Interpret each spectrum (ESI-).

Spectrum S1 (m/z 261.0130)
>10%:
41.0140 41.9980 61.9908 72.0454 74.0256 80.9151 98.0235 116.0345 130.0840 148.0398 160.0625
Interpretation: By mass alone: 74.0256 C2H4NO2-. Often a marker: 74.0256 (glycinate); isomers are possible. It comes off at 276 s.

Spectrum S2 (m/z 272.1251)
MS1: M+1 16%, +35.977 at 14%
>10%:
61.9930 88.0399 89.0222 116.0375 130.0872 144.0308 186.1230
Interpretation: [M-H]- of C11H19N3O5; a weak lead is CC(=O)NC(C)C(=O)NC(C)C(=O)NC(C)C(=O)O or something close to it. It comes off at 278 s.
Possible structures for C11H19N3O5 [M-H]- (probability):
- CC(=O)NC(C)C(=O)NC(C)C(=O)NC(C)C(=O)O 0.65
- something else 0.35
Peak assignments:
- 88.0399 C3H6NO2- loss of C8H12N2O3
- 130.0872 C6H12NO2- loss of C5H6N2O3
- 144.0308 C5H6NO4- loss of C6H12N2O

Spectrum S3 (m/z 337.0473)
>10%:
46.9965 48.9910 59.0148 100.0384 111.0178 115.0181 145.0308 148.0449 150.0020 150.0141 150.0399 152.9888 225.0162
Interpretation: Tentative composition C10H14N2O9P-. A better scan would help confirm this. It comes off at 278 s.
Possible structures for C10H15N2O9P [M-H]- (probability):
- COC1C(O)C(COP(=O)(O)O)OC1n1ccc(=O)[nH]c1=O 0.10
- something else 0.90
Peak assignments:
- 59.0148 C2H3O2-
- 145.0308 C9H5O2- loss of CH9N2O7P
- 150.0399 C4H8NO5- loss of C6H6NO4P

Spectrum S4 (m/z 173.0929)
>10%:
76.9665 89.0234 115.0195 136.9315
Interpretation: Tentative composition C7H13N2O3-. Much of the strong signal is not assigned to this ion. The spectrum may be mixed. It comes off at 280 s.

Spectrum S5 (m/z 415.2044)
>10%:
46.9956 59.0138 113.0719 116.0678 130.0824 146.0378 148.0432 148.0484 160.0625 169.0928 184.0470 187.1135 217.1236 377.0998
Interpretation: By mass alone: 113.0719 C5H9N2O-, 59.0138 C2H3O2-. It comes off at 277 s.

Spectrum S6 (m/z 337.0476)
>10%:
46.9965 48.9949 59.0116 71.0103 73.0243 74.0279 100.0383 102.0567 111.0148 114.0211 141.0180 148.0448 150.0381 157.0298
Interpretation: Tentative composition C10H14N2O9P-. A better scan would help confirm this. It comes off at 274 s.

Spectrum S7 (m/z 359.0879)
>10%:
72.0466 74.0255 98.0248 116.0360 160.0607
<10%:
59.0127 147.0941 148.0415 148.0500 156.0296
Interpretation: Tentative formulas, best first: C17H15N2O7- (score 0.61, explains 100%). If right, neutral C17H16N2O7, [M-H]-. Under C17H15N2O7-: assigned ions: 156.0296 C6H6NO4-, 148.0415 C8H6NO2-, 147.0941 C9H11N2-, 116.0360 C4H6NO3-, 98.0248 C4H4NO2-, 74.0255 C2H4NO2-, 72.0466 C3H6NO-, 59.0127 C2H3O2-. It comes off at 275 s.

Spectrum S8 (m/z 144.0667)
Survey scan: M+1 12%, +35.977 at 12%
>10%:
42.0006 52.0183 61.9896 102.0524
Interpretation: Composition C6H10NO3-; not identified further. It comes off at 279 s.
Peak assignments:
- 52.0183 C3H2N- loss of C3H8O3

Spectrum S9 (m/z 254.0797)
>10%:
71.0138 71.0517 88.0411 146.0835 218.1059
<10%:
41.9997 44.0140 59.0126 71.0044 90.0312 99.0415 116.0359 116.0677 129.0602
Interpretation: Likely pantothenic acid, CC(C)(CO)C(O)C(=O)NCCC(=O)O (C9H17NO5, [M+Cl]-). Likely class: Organooxygen compounds. It comes off at 274 s.
Possible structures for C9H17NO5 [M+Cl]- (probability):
- pantothenic acid, CC(C)(CO)C(O)C(=O)NCCC(=O)O 0.84
- something else 0.16
Peak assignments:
- 41.9997 CNO- cyanate
- 44.0140 CH2NO-
- 71.0138 C3H3O2- loss of C6H14ClNO3
- 88.0411 C3H6NO2- loss of C6H11ClO3
- 116.0359 C4H6NO3- loss of C5H11ClO2
- 146.0835 C6H12NO3- loss of C3H5ClO2

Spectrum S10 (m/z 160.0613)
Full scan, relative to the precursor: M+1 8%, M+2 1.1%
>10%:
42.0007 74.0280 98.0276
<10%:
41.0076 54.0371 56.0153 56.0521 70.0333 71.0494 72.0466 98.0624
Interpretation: Composition C6H10NO4-; not identified further. A better scan would help confirm this. Much of the strong signal is not assigned to this ion. It comes off at 275 s.

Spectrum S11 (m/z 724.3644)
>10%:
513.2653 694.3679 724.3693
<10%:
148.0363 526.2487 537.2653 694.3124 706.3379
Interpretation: Tentative formulas, best first: C47H50NO6- (score 0.14, explains 90%). It comes off at 278 s.

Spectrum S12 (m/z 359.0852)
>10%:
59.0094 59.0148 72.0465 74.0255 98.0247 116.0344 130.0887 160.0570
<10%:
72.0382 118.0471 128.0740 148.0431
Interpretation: By mass alone: 130.0887 C6H12NO2-, 116.0344 C4H6NO3-, 98.0247 C4H4NO2-, 74.0255 C2H4NO2-, 72.0465 C3H6NO-, 59.0148 C2H3O2-. Often a marker: 74.0255 (glycinate); isomers are possible. It comes off at 274 s.

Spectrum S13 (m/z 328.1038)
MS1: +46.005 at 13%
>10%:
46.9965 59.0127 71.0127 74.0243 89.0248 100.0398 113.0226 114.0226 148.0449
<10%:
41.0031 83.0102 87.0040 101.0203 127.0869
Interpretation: By mass alone: 89.0248 C3H5O3-, 74.0243 C2H4NO2-, 71.0127 C3H3O2-, 59.0127 C2H3O2-, 41.0031 C2HO-. Often a marker: 89.0248 (lactate); isomers are possible. It comes off at 275 s.

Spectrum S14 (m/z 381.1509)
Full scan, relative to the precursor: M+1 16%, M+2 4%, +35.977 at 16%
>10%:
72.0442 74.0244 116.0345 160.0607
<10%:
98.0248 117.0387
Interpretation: Tentative formulas, best first: C18H25N2O5S- (score 0.20, explains 100%). By mass alone: 116.0345 C4H6NO3-, 98.0248 C4H4NO2-, 74.0244 C2H4NO2-, 72.0442 C3H6NO-. Often a marker: 74.0244 (glycinate); isomers are possible. It comes off at 276 s.

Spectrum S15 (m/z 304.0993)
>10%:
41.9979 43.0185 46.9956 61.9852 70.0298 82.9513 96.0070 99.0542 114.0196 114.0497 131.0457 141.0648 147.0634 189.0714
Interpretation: [M-H]- of C11H19N3O5S; probably N(alpha)-acetyl-methionyl-asparagine, CSCCC(NC(C)=O)C(=O)NC(CC(N)=O)C(=O)O or a near isomer. Likely class: Carboxylic acids and derivatives. It comes off at 276 s.
Possible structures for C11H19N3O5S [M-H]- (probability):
- N(alpha)-acetyl-methionyl-asparagine, CSCCC(NC(C)=O)C(=O)NC(CC(N)=O)C(=O)O 0.72
- something else 0.28
Peak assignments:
- 41.9979 CNO-
- 43.0185 C2H3O-
- 46.9956 CH3S-
- 70.0298 C3H4NO-
- 114.0196 C4H4NO3- loss of C7H14N2O2S
- 131.0457 C4H7N2O3- loss of C7H11NO2S
- 189.0714 C7H13N2O2S- loss of C4H5NO3

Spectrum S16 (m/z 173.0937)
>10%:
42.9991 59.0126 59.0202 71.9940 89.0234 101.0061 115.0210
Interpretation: Tentative composition C7H13N2O3-. A better scan would help confirm this. Much of the strong signal is not assigned to this ion. The spectrum may be mixed. It comes off at 279 s.

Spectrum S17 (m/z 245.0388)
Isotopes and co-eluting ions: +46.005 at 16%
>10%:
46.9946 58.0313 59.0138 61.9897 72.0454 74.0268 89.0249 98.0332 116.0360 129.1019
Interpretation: By mass alone: 89.0249 C3H5O3-, 59.0138 C2H3O2-. Often a marker: 89.0249 (lactate); isomers are possible. It comes off at 277 s.

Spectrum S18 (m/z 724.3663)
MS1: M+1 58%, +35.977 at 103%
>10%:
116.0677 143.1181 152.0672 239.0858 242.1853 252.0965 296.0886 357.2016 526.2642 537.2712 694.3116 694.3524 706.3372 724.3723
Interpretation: Precursor loses CH2O to 694.3524. It comes off at 279 s.

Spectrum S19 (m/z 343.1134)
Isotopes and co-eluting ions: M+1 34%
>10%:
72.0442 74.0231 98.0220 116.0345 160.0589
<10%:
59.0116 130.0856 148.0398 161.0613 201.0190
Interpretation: By mass alone: 116.0345 C4H6NO3-, 72.0442 C3H6NO-. It comes off at 276 s.

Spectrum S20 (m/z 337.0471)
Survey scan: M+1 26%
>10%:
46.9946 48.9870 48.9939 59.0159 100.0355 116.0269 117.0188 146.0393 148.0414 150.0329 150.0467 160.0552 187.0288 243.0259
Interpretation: Tentative composition C10H14N2O9P-. A better scan would help confirm this. It comes off at 274 s.
Possible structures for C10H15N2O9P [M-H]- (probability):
- COC1C(O)C(COP(=O)(O)O)OC1n1ccc(=O)[nH]c1=O 0.10
- something else 0.90
Peak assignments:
- 48.9939 HO3-
- 117.0188 C4H5O4-
- 148.0414 C8H6NO2- loss of C2H8NO7P
- 150.0329 C4H9NO3P- loss of C6H5NO6
- 187.0288 C6H8N2O3P- loss of C4H6O6

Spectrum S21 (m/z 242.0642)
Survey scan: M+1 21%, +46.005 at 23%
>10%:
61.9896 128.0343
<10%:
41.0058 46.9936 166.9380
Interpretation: Tentative composition C8H13NNaO6-. Another ion of the same compound would help confirm this. It comes off at 281 s.

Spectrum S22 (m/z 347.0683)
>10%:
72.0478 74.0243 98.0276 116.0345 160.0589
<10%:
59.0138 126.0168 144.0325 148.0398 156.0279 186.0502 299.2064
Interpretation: By mass alone: 116.0345 C4H6NO3-, 74.0243 C2H4NO2-, 59.0138 C2H3O2-. Often a marker: 74.0243 (glycinate); isomers are possible. It comes off at 276 s.

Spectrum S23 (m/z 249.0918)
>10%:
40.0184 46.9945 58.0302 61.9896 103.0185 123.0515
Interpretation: Tentative formulas, best first: C9H17N2O4S- (score 0.37, explains 71%). By mass alone: 58.0302 C2H4NO-, 40.0184 C2H2N-. The spectrum may be mixed. It comes off at 280 s.

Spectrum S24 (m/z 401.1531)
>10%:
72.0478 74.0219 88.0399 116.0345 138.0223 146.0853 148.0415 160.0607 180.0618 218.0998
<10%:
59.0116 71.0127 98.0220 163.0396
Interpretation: By mass alone: 116.0345 C4H6NO3-, 88.0399 C3H6NO2-, 71.0127 C3H3O2-. It comes off at 276 s.

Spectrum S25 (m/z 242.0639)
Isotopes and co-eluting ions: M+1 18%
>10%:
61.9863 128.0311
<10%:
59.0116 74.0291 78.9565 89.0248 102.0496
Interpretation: Tentative formulas, best first: C8H11F3NO4- (score 0.15, explains 55%); C6H16N3O3S2- (score 0.12, explains 71%). It comes off at 280 s.

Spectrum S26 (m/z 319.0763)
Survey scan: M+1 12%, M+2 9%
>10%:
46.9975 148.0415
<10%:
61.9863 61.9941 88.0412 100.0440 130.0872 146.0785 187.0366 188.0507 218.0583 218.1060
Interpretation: Tentative formulas, best first: C15H15N2O4S- (score 0.70, explains 85%). If right, neutral C15H16N2O4S, [M-H]-. Under C15H15N2O4S-: peaks explained: 148.0415 C8H6NO2-, 88.0412 C3H6NO2-, 46.9975 CH3S-. It comes off at 278 s.

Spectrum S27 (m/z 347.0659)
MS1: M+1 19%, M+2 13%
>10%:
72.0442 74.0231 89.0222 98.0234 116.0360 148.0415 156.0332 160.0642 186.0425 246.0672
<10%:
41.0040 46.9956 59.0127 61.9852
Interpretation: Tentative formulas, best first: C11H15N4O7S- (score 0.27, explains 100%). By mass alone: 72.0442 C3H6NO-, 59.0127 C2H3O2-, 41.0040 C2HO-. It comes off at 275 s.

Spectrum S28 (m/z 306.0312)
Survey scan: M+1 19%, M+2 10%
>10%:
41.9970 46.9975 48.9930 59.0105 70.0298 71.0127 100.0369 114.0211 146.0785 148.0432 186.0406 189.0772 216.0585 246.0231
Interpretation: By mass alone: 71.0127 C3H3O2-, 70.0298 C3H4NO-. It comes off at 276 s.

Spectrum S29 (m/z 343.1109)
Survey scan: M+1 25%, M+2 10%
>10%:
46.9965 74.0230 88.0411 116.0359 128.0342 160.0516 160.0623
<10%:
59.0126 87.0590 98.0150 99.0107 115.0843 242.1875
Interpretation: By mass alone: 88.0411 C3H6NO2-, 59.0126 C2H3O2-. It comes off at 279 s.

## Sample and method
Organism or sample type: Homo sapiens
Acquired on: ABI Sciex 6600 TripleTOF
Material: Cultured cells
Genotype: circLARP2 knockout
Strain: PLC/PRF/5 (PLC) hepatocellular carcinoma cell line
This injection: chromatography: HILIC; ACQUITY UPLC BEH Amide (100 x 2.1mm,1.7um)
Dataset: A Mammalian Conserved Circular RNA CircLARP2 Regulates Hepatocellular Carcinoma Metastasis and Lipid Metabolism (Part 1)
